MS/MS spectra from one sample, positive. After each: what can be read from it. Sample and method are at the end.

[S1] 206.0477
56.0503 / 0.07 (C3H6N+) | 74.0607 / 0.06 (C3H8NO+) | 76.0223 / 0.05 (C2H6NS+) | 80.0500 / 0.09 (C5H6N+) | 84.0450 / 0.34 (C4H6NO+) | 85.0290 / 0.21 (C4H5O2+) | 86.0970 / 0.16 (C5H12N+) | 88.0400 / 0.07 (C3H6NO2+) | 90.9482 / 0.05 | 102.0554 / 0.08 (C4H8NO2+) | 104.0533 / 0.16 (C4H10NS+) | 105.0009 / 0.05 (C3H5O2S+) | 113.0713 / 0.32 | 114.0375 / 0.09 (C5H8NS+) | 119.0165 / 0.11 (C4H7O2S+) | 122.0273 / 0.07 (C3H8NO2S+) | 133.0320 / 0.16 (C5H9O2S+) | 142.0322 / 1.00 (C6H8NOS+) | 146.9818 / 0.61 | 150.0584 / 0.32 (C5H12NO2S+) | 159.0765 / 0.19 | 161.0743 / 0.05 | 161.9610 / 0.05 | 170.0812 / 0.06 | 188.0371 / 0.11 (C7H10NO3S+) | 189.0219 / 0.17 (C7H9O4S+) | 191.0373 / 0.07 | 206.0472 / 0.26 (C7H12NO4S+ precursor)
Assignment: Tentative composition C7H12NO4S+. The call may need more than this one scan. Retention time: 0.4 min.
Chance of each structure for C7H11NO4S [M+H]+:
  4-[[(1R)-1-carboxy-2-sulfanylethyl]amino]but-2-enoic acid, O=C(O)C=CCNC(CS)C(=O)O, p=12%
  O=C(O)CCC1NC(C(=O)O)CS1 (in silico), p=9%
  4-[(2R)-2-amino-2-carboxyethyl]sulfanylbut-2-enoic acid, NC(CSCC=CC(=O)O)C(=O)O, p=3%
  none of these, p=76%

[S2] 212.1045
60.0816 / 0.15 (C3H10N+ protonated trimethylamine) | 70.0658 / 0.04 (C4H8N+) | 71.0736 / 0.02 | 74.0066 / 0.03 | 80.0501 / 0.07 (C5H6N+) | 86.0970 / 0.62 (C5H12N+) | 87.1003 / 0.05 | 88.0762 / 0.04 (C4H10NO+) | 88.9690 / 0.02 | 105.9351 / 0.02 | 110.0716 / 0.07 | 113.9639 / 0.02 | 120.0115 / 0.01 | 125.0000 / 0.80 (C2H6O4P+) | 126.0033 / 0.02 | 128.9509 / 0.17 | 131.9298 / 0.02 | 146.9613 / 0.07 | 146.9963 / 0.02 | 149.9404 / 0.04 | 149.9612 / 0.04 | 153.0312 / 0.29 (C4H10O4P+) | 164.0231 / 0.02 | 172.9771 / 0.02 | 184.0733 / 0.19 (C5H15NO4P+ phosphocholine head group) | 190.0020 / 0.03 | 208.0128 / 0.03 | 212.1046 / 1.00 (C7H19NO4P+ precursor)
Assignment: Likely 2-[ethoxy(hydroxy)phosphoryl]oxyethyl-trimethylazanium, CCOP(=O)(O)OCC[N+](C)(C)C (C7H19NO4P, [M]+). Retention time: 0.3 min.
Chance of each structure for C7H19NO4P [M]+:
  2-[ethoxy(hydroxy)phosphoryl]oxyethyl-trimethylazanium, CCOP(=O)(O)OCC[N+](C)(C)C, p=76%
  none of these, p=24%

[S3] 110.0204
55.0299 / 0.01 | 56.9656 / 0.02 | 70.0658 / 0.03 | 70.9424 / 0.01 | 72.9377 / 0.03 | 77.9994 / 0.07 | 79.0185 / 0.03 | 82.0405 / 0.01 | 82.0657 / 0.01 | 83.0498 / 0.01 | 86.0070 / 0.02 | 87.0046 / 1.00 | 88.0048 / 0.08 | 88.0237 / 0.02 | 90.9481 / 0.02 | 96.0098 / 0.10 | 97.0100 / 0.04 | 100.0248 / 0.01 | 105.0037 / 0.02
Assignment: Probably not a sample metabolite as such: magnesium adduct ion, MgC2H4N3O+. A better scan would help confirm this. Retention time: 0.3 min.

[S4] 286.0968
60.0564 / 0.11 | 70.0658 / 0.70 (C4H8N+) | 72.0815 / 0.09 (C4H10N+) | 84.0451 / 0.06 (C4H6NO+) | 84.0814 / 0.05 (C5H10N+) | 86.0970 / 0.21 (C5H12N+) | 88.0398 / 0.08 (C3H6NO2+) | 102.0553 / 0.10 (C4H8NO2+) | 112.0509 / 0.17 (C4H6N3O+) | 112.0872 / 0.08 (C5H10N3+) | 116.0709 / 0.14 (C5H10NO2+) | 124.0396 / 0.09 (C6H6NO2+) | 130.0499 / 0.06 (C5H8NO3+) | 132.1020 / 0.05 (C6H14NO2+) | 136.0617 / 0.16 (C5H6N5+) | 152.0567 / 1.00 (C5H6N5O+) | 153.0537 / 0.26 (C6H7N3O2+•) | 153.0601 / 0.99 (C8H11NS+•) | 154.0615 / 0.07 | 167.0702 / 0.07 | 175.1190 / 0.35 | 196.0942 / 0.05 | 208.8830 / 0.05 | 212.0263 / 0.04 | 229.1254 / 0.04 | 229.1546 / 0.08 | 270.0797 / 0.08 | 271.1763 / 0.22
Assignment: Tentative composition C10H16N5O3S+. Another ion of the same compound would help confirm this. Retention time: 0.4 min.

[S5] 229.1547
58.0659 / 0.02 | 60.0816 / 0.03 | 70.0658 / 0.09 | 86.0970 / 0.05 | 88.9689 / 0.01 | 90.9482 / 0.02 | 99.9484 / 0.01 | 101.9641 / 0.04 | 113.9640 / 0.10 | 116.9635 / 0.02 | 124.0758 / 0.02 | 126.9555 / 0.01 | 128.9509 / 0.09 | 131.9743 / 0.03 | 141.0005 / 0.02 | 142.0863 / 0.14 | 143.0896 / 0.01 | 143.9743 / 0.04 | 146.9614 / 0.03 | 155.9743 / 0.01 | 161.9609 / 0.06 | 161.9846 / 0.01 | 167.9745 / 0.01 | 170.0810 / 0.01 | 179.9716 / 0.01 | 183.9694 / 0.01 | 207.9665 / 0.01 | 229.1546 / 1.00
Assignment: The ion is C11H21N2O3+. Retention time: 0.4 min.

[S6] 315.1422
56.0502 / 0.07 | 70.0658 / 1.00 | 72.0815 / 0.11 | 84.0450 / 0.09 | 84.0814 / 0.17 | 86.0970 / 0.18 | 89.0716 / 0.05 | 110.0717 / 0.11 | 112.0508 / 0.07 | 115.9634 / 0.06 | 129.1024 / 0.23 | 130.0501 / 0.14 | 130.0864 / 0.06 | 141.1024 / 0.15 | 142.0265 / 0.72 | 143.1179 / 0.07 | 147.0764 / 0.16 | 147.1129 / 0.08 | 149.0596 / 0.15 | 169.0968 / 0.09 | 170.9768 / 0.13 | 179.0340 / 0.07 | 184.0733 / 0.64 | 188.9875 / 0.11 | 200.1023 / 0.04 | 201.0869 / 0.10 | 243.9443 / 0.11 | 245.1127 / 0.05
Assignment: By mass alone: 147.1129 C6H15N2O2+, 147.0764 C5H11N2O3+, 143.1179 C7H15N2O+, 141.1024 C7H13N2O+, 130.0864 C6H12NO2+, 130.0501 C5H8NO3+, 129.1024 C6H13N2O+, 112.0508 C4H6N3O+, 110.0717 C5H8N3+, 86.0970 C5H12N+, 84.0814 C5H10N+, 84.0450 C4H6NO+. Commonly read as 84.0814 (lysine or pipecolate immonium), though other structures fit. No formula scored well. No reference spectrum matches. Retention time: 0.3 min.

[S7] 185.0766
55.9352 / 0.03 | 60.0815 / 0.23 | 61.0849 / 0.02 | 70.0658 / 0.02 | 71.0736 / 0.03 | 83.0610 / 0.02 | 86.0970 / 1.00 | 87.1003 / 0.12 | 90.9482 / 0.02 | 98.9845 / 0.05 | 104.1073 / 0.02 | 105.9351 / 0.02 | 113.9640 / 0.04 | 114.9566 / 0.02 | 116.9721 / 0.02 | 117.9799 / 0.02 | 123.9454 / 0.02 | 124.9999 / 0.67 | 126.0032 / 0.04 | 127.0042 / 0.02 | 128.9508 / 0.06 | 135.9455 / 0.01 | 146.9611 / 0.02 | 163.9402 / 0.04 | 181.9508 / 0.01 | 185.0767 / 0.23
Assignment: Best structure, with high confidence: Phosphocholine, C[N+](C)(C)CCOP(=O)([O-])O (C5H15NO4P, [M]+). The selected precursor is its M+1 isotope peak. Retention time: 0.4 min.

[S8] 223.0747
56.0503 / 0.07 (C3H6N+) | 88.0221 / 0.36 (C3H6NS+) | 89.0254 / 0.01 | 103.0394 / 0.03 | 113.9640 / 0.01 | 134.0271 / 1.00 (C4H8NO2S+) | 135.0305 / 0.05 | 136.0229 / 0.03 | 141.9587 / 0.02 | 155.9746 / 0.02 | 177.9353 / 0.03 | 177.9563 / 0.01 | 200.9724 / 0.02 | 223.0746 / 0.10 (C7H15N2O4S+ precursor)
Assignment: Likely Cystathionine, NC(CCSCC(N)C(=O)O)C(=O)O (C7H14N2O4S, [M+H]+). Retention time: 0.3 min.
Chance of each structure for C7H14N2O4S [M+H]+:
  Cystathionine, NC(CCSCC(N)C(=O)O)C(=O)O, p=81%
  none of these, p=19%

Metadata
Organism or sample type: Homo sapiens
Mass spectrometer: Q Exactive
Study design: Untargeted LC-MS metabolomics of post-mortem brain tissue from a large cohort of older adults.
This injection: material: brain tissue
Data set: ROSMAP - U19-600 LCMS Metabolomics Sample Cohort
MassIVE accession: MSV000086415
